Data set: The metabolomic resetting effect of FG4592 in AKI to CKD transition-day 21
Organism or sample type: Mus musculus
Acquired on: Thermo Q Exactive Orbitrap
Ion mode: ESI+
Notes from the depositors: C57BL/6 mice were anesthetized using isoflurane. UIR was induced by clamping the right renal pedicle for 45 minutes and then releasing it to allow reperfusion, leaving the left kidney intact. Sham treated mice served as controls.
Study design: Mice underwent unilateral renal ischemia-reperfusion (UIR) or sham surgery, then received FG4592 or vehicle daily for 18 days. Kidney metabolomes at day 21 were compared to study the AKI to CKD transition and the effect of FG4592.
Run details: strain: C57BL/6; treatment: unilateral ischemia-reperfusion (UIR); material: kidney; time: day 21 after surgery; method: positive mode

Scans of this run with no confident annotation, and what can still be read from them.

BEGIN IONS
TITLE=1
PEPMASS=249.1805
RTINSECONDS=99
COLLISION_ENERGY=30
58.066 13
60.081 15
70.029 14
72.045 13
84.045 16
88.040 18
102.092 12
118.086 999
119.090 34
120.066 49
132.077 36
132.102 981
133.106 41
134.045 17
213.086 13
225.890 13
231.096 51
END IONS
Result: Tentative composition C11H25N2O4+.
Fragment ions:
  118.086 C5H12NO2+
  120.066 C4H10NO3+
  132.102 C6H14NO2+

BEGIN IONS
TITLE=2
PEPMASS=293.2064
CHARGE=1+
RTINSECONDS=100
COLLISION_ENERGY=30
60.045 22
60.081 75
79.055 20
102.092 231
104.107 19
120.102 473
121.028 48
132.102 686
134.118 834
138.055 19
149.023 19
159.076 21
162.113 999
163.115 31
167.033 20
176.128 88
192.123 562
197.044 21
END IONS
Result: Candidate ion formulas, none certain: C13H29N2O5+ (81% of fragment height). If C13H29N2O5+: peaks explained: 192.123 C8H18NO4+, 176.128 C8H18NO3+, 162.113 C7H16NO3+, 134.118 C6H16NO2+, 132.102 C6H14NO2+, 121.028 C7H5O2+, 120.102 C5H14NO2+, 102.092 C5H12NO+, 60.081 C3H10N+. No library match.

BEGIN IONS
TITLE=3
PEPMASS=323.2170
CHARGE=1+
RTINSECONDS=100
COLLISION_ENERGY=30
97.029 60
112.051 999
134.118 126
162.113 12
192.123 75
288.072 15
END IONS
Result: By mass alone: 134.118 C6H16NO2+, 112.051 C4H6N3O+, 97.029 C5H5O2+. No formula scored well. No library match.

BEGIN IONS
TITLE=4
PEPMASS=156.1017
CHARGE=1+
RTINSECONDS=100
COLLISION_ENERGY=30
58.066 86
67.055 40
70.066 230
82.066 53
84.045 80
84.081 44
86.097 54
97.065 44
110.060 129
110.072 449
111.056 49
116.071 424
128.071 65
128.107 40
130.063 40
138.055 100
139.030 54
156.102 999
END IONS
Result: Tentative composition C8H14NO2+. The spectrum may be mixed.
Fragment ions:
  58.066 C3H8N+
  67.055 C5H7+
  70.066 C4H8N+
  82.066 C5H8N+
  84.045 C4H6NO+
  84.081 C5H10N+
  86.097 C5H12N+
  97.065 C6H9O+
  110.060 C6H8NO+
  116.071 C5H10NO2+
  128.071 C6H10NO2+
  128.107 C7H14NO+
  156.102 C8H14NO2+ precursor

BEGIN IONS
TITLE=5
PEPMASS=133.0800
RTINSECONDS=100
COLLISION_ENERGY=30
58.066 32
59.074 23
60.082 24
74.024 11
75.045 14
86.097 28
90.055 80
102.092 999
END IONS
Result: Ion formula C4H10N3O2+; adduct and structure open. What was isolated is the M+1 isotope of that ion. The spectrum may be mixed.

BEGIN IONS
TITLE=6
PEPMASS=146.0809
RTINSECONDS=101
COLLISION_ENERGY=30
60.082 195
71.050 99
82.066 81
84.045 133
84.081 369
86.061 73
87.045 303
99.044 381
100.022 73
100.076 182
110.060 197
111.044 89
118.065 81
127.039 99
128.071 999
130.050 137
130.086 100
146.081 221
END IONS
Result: C6H12NO3+; most likely C6H11NO3 as [M+H]+. No structure assigned. The spectrum may be mixed.
Fragment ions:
  60.082 C3H10N+
  71.050 C4H7O+
  82.066 C5H8N+
  84.045 C4H6NO+
  84.081 C5H10N+
  86.061 C4H8NO+
  87.045 C4H7O2+
  99.044 C5H7O2+
  100.076 C5H10NO+
  110.060 C6H8NO+
  111.044 C6H7O2+
  128.071 C6H10NO2+
  130.050 C5H8NO3+
  146.081 C6H12NO3+ precursor

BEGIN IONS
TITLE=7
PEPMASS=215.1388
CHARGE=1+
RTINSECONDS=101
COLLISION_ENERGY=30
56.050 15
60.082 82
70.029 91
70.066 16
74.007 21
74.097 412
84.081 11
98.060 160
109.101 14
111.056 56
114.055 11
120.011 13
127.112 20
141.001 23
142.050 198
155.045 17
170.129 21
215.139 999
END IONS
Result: Tentative composition C10H19N2O3+.
Fragment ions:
  60.082 C3H10N+
  70.029 C3H4NO+
  74.097 C4H12N+
  98.060 C5H8NO+
  111.056 C5H7N2O+
  127.112 C8H15O+
  142.050 C6H8NO3+
  215.139 C10H19N2O3+ precursor

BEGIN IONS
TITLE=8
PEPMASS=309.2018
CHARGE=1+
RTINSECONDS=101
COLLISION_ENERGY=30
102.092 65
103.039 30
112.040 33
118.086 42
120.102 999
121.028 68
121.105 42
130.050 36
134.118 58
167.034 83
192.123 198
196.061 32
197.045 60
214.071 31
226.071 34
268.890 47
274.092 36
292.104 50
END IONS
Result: Candidate ion formulas, none certain: C13H29N2O6+ (60% of fragment height). If C13H29N2O6+: peaks explained: 192.123 C8H18NO4+, 167.034 C8H7O4+, 134.118 C6H16NO2+, 121.028 C7H5O2+, 120.102 C5H14NO2+, 118.086 C5H12NO2+, 102.092 C5H12NO+. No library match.

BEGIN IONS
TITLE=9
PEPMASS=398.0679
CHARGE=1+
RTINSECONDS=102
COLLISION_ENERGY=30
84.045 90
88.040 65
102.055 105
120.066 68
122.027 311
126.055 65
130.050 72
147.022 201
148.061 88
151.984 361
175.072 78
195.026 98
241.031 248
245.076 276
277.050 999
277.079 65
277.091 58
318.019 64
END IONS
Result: Tentative composition C12H20N3O8S2+.
Fragment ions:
  84.045 C4H6NO+
  88.040 C3H6NO2+
  102.055 C4H8NO2+
  120.066 C4H10NO3+
  122.027 C3H8NO2S+
  126.055 C6H8NO2+
  130.050 C5H8NO3+
  148.061 C5H10NO4+
  175.072 C6H11N2O4+
  241.031 C6H13N2O4S2+
  277.050 C9H13N2O6S+

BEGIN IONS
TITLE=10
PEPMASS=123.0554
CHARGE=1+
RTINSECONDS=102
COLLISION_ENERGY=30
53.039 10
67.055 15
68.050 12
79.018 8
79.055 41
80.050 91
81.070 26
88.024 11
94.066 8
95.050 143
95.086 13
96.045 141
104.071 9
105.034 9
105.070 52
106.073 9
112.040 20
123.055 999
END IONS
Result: Ion formula C6H7N2O+; adduct and structure open.

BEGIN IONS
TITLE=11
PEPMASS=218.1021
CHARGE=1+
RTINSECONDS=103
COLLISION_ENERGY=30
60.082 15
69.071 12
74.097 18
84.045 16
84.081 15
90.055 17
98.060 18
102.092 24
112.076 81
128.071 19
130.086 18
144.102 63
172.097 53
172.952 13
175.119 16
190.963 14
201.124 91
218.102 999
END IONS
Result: C9H16NO5+; most likely C9H15NO5 as [M+H]+. No structure assigned.
Fragment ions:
  60.082 C3H10N+
  69.071 C5H9+
  74.097 C4H12N+
  84.045 C4H6NO+
  84.081 C5H10N+
  90.055 C3H8NO2+
  98.060 C5H8NO+
  102.092 C5H12NO+
  112.076 C6H10NO+
  128.071 C6H10NO2+
  130.086 C6H12NO2+
  144.102 C7H14NO2+
  172.097 C8H14NO3+
  218.102 C9H16NO5+ precursor

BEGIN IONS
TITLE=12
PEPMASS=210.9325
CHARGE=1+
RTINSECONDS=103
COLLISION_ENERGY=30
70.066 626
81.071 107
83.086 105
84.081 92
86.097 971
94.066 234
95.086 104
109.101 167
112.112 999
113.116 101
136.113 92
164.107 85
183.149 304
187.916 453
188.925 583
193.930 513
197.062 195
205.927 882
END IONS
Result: No formula scored well. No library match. The spectrum may be mixed.

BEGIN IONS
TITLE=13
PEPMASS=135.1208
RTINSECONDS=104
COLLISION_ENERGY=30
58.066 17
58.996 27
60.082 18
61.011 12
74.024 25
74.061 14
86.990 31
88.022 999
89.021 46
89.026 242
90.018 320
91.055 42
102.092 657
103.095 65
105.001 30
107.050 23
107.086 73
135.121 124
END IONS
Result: Ion formula C6H16NO2+; adduct and structure open. What was isolated is the M+1 isotope of that ion. The spectrum may be mixed.

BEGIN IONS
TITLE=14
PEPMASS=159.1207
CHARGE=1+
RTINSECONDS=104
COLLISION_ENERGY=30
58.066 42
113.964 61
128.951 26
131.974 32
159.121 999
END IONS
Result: Ion formula C8H16NO2+; adduct and structure open. What was isolated is the M+1 isotope of that ion.

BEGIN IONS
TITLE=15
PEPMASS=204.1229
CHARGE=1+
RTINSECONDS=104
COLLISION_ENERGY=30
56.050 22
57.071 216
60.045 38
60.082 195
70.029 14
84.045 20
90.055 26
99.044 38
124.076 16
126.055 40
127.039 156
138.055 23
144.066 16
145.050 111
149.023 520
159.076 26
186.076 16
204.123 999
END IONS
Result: Tentative composition C9H18NO4+.
Fragment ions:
  56.050 C3H6N+
  57.071 C4H9+
  60.045 C2H6NO+
  60.082 C3H10N+
  90.055 C3H8NO2+
  99.044 C5H7O2+
  126.055 C6H8NO2+
  127.039 C6H7O3+
  138.055 C7H8NO2+
  145.050 C6H9O4+
  204.123 C9H18NO4+ precursor

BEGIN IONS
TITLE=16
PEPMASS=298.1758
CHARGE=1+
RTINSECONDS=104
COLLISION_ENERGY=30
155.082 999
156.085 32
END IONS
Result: Tentative composition C14H24N3O4+.
Fragment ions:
  155.082 C7H11N2O2+

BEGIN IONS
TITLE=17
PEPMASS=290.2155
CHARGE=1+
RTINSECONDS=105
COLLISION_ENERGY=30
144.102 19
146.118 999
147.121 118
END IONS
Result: Ion formula C14H29N2O4+; adduct and structure open. What was isolated is the M+1 isotope of that ion.

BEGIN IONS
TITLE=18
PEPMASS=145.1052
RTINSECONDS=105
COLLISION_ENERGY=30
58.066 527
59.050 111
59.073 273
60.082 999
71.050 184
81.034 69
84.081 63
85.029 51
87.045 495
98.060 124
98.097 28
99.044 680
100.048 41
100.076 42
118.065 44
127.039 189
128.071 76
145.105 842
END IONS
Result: Ion formula C7H14NO2+; adduct and structure open. What was isolated is the M+1 isotope of that ion.

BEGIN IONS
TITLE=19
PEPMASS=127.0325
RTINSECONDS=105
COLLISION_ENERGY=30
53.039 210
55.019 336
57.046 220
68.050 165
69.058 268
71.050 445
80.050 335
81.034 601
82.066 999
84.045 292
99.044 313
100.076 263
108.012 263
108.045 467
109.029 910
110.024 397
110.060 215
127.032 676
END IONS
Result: By mass alone: 80.050 C5H6N+. No formula scored well. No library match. The spectrum may be mixed.

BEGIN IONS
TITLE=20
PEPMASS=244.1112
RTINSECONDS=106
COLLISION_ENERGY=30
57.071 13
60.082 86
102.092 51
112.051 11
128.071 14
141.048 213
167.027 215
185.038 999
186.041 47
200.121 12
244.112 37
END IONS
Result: C10H18N3O2S+; most likely C10H18N3O2S as [M]+. No structure assigned.
Fragment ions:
  60.082 C3H10N+
  102.092 C5H12NO+
  141.048 C6H9N2S+
  167.027 C7H7N2OS+
  185.038 C7H9N2O2S+
  244.112 C10H18N3O2S+ precursor
Possible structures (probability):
  C[N+](C)(C)CC(O)CC(=O)Nc1nccs1 as [M]+ (in silico), p=0.15
  S-methyl-ergothioneine, CSc1ncc(CC(C(=O)[O-])[N+](C)(C)C)[nH]1 as [M+H]+, p=0.04
  not listed, p=0.81

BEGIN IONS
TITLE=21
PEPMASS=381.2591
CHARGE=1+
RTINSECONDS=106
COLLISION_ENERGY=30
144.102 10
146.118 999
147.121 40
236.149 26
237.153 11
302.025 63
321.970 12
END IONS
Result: By mass alone: 146.118 C7H16NO2+. Candidate ion formulas, none certain: C17H37N2O7+ (65% of fragment height). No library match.

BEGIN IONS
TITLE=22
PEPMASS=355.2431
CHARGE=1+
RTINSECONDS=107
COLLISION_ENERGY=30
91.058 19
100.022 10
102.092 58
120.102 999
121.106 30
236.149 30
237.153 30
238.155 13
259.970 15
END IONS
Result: By mass alone: 120.102 C5H14NO2+, 102.092 C5H12NO+. No formula scored well. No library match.

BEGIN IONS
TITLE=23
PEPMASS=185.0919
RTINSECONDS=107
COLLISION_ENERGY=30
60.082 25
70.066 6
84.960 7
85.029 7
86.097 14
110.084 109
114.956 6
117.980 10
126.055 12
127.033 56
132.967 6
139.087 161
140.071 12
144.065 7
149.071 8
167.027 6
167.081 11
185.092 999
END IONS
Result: C8H13N2O3+; most likely C8H12N2O3 as [M+H]+. No structure assigned. Class: Azoles.
Fragment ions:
  60.082 C3H10N+
  85.029 C4H5O2+
  86.097 C5H12N+
  126.055 C6H8NO2+
  139.087 C7H11N2O+
  140.071 C7H10NO2+
  144.065 C6H10NO3+
  149.071 C8H9N2O+
  167.081 C8H11N2O2+
  185.092 C8H13N2O3+ precursor
Possible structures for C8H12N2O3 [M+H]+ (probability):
  3-(2,3-dimethylimidazol-4-yl)-2-hydroxypropanoic acid, Cc1ncc(CC(O)C(=O)O)n1C, p=0.13
  not listed, p=0.87

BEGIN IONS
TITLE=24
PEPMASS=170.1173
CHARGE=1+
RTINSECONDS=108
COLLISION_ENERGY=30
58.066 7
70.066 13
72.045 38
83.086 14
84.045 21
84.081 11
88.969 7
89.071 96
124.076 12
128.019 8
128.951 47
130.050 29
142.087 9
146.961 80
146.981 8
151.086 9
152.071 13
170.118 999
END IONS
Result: Tentative composition C9H16NO2+. This scan alone may not settle the call.

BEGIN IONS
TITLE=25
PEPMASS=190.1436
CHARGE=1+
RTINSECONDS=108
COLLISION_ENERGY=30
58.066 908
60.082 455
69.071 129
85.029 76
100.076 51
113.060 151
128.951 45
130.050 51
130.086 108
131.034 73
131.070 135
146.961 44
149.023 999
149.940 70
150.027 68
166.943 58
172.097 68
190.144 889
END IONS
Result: Tentative composition C9H20NO3+. The spectrum may be mixed.
Fragment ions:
  58.066 C3H8N+
  60.082 C3H10N+
  69.071 C5H9+
  85.029 C4H5O2+
  100.076 C5H10NO+
  113.060 C6H9O2+
  130.086 C6H12NO2+
  131.070 C6H11O3+
  190.144 C9H20NO3+ precursor
